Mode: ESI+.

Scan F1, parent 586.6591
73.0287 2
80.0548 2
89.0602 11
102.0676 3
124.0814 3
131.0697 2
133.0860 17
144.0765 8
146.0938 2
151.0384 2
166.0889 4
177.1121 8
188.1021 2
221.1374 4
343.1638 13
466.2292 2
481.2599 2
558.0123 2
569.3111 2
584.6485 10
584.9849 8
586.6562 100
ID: Fragments with one fitting formula: 144.0765 C5H10N3O2+, 133.0860 C6H13O3+, 89.0602 C4H9O2+, 73.0287 C3H5O2+. No formula scored well. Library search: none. RT 3.0 min.

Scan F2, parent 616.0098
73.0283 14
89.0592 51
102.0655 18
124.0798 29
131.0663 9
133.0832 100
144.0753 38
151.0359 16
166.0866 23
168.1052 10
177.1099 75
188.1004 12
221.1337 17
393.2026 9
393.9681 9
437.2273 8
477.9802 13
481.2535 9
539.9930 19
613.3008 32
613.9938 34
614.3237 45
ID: Fragments with one fitting formula: 89.0592 C4H9O2+, 73.0283 C3H5O2+. No formula scored well. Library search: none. RT 3.0 min.

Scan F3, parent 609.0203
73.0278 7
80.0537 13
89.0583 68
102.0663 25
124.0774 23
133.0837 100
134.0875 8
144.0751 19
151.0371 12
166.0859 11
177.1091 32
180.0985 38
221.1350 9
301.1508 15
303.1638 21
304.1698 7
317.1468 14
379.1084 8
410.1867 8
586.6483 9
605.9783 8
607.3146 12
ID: Fragments with one fitting formula: 102.0663 C3H8N3O+, 73.0278 C3H5O2+. No formula scored well. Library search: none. RT 3.0 min.

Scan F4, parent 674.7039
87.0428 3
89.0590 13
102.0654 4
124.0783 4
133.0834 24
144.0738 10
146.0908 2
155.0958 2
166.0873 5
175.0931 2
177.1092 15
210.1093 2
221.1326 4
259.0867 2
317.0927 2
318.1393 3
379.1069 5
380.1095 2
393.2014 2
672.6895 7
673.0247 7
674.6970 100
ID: Fragments with one fitting formula: 166.0873 C9H12NO2+. No formula scored well. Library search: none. RT 3.0 min.

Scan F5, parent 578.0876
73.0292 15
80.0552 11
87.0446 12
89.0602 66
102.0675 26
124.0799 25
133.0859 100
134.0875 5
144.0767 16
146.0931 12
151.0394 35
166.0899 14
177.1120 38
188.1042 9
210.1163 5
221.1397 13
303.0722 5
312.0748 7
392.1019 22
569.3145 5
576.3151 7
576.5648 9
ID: Fragments with one fitting formula: 144.0767 C5H10N3O2+, 89.0602 C4H9O2+, 87.0446 C4H7O2+, 73.0292 C3H5O2+. No formula scored well. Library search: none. RT 3.1 min.

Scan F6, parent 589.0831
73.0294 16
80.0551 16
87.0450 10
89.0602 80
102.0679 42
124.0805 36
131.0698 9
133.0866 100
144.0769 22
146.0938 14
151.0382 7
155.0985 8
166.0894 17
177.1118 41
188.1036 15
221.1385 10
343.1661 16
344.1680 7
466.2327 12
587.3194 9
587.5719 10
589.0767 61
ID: Fragments with one fitting formula: 144.0769 C5H10N3O2+, 133.0866 C6H13O3+, 89.0602 C4H9O2+, 87.0450 C4H7O2+. No formula scored well. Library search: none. RT 3.1 min.

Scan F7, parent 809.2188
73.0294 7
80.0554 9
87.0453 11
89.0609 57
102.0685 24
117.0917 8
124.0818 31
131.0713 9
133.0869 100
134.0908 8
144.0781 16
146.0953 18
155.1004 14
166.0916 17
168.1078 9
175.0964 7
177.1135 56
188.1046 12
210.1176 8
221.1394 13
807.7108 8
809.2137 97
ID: Fragments with one fitting formula: 133.0869 C6H13O3+, 117.0917 C6H13O2+. No formula scored well. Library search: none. RT 3.2 min.

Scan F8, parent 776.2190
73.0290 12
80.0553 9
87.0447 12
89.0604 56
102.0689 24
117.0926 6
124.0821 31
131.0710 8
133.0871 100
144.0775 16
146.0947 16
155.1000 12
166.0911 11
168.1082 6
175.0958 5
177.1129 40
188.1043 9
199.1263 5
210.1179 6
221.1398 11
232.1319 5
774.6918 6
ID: Fragments with one fitting formula: 131.0710 C6H11O3+, 89.0604 C4H9O2+, 87.0447 C4H7O2+, 73.0290 C3H5O2+. No formula scored well. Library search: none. RT 3.2 min.

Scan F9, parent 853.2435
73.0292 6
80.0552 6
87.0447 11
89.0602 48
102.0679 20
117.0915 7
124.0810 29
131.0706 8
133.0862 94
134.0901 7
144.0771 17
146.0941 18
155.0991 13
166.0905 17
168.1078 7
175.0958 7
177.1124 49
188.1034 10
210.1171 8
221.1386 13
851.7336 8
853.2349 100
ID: Fragments with one fitting formula: 144.0771 C5H10N3O2+, 133.0862 C6H13O3+, 131.0706 C6H11O3+, 89.0602 C4H9O2+, 87.0447 C4H7O2+. No formula scored well. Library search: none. RT 3.2 min.

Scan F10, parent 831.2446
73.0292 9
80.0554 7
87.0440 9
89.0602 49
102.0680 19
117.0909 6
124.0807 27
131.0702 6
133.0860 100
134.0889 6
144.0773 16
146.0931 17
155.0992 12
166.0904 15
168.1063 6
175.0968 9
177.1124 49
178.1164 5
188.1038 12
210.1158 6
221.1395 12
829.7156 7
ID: Fragments with one fitting formula: 133.0860 C6H13O3+, 89.0602 C4H9O2+, 87.0440 C4H7O2+, 73.0292 C3H5O2+. No formula scored well. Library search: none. RT 3.3 min.

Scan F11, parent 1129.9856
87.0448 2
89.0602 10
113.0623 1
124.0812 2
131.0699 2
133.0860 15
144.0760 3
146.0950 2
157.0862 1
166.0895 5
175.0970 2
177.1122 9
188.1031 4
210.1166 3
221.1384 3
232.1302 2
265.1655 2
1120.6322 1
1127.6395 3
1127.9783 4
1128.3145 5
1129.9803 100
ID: Fragments with one fitting formula: 157.0862 C8H13O3+, 133.0860 C6H13O3+, 89.0602 C4H9O2+, 87.0448 C4H7O2+. No formula scored well. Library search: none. RT 3.3 min.

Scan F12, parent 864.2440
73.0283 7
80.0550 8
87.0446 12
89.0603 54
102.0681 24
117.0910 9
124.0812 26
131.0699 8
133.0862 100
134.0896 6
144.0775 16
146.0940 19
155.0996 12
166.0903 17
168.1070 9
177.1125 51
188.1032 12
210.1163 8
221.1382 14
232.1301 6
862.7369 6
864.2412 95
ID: Fragments with one fitting formula: 133.0862 C6H13O3+, 89.0603 C4H9O2+, 87.0446 C4H7O2+, 73.0283 C3H5O2+. No formula scored well. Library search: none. RT 3.3 min.

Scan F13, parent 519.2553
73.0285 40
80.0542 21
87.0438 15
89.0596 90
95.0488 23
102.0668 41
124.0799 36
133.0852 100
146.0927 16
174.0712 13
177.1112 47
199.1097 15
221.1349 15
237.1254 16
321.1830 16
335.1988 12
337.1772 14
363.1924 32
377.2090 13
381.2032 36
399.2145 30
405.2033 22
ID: Fragments with one fitting formula: 146.0927 C5H12N3O2+, 89.0596 C4H9O2+, 87.0438 C4H7O2+, 73.0285 C3H5O2+. No formula scored well. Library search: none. RT 3.3 min.

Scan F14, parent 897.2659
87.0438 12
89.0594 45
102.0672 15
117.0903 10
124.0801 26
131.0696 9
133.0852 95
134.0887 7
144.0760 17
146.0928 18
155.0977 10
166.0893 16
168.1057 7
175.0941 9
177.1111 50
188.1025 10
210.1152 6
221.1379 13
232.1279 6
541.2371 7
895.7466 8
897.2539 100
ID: Fragments with one fitting formula: 146.0928 C5H12N3O2+, 89.0594 C4H9O2+, 87.0438 C4H7O2+. No formula scored well. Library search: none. RT 3.3 min.

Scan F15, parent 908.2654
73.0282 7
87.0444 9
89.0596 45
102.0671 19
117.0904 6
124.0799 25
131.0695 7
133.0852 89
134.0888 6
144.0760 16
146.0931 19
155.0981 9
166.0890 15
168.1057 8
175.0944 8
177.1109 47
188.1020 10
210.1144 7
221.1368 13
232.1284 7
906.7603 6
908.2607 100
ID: Fragments with one fitting formula: 89.0596 C4H9O2+, 87.0444 C4H7O2+, 73.0282 C3H5O2+. No formula scored well. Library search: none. RT 3.3 min.
